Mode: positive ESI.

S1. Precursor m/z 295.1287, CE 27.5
68.0495:22[C4H6N+] 69.0334:7[C4H5O+] 69.0699:5[C5H9+] 70.0652:6[C4H8N+] 80.0493:6[C5H6N+] 84.0807:5[C5H10N+] 85.0281:8[C4H5O2+] 86.0963:29[C5H12N+] 87.0314:5 87.0995:9 96.0441:3 97.0282:4[C5H5O2+ (C9H14N2O3 lost)] 98.0961:9[C6H12N+ (C8H7NO5 lost)] 114.0549:17[C5H8NO2+ (C9H11NO3 lost)] 122.0708:7 124.0755:4[C7H10NO+ (C7H9NO4 lost)] 127.0390:4 132.1019:4[C6H14NO2+ (C8H5NO3 lost)] 136.0618:11 136.0755:34[C8H10NO+ (C6H9NO4 lost)] 138.0546:4[C7H8NO2+ (C7H11NO3 lost)] 142.0500:10[C6H8NO3+ (C8H11NO2 lost)] 152.0700:6[C8H10NO2+ (C6H9NO3 lost)] 153.0783:5 154.0861:100[C8H12NO2+ (C6H7NO3 lost)] 164.0702:14[C9H10NO2+ (C5H9NO3 lost)] 166.0721:17 190.0860:5[C11H12NO2+ (C3H7NO3 lost)] 213.1316:5 230.1381:10 231.1419:12 259.1362:7 276.1425:6 277.1177:32[C14H17N2O4+ (H2O lost)] 277.1473:14 295.1291:26[precursor]
Assignment: Ion C14H19N2O5+, likely [M+H]+ of C14H18N2O5; structure open.

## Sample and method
Species named by the depositors: Zea mays
Instrument: Q Exactive
Project: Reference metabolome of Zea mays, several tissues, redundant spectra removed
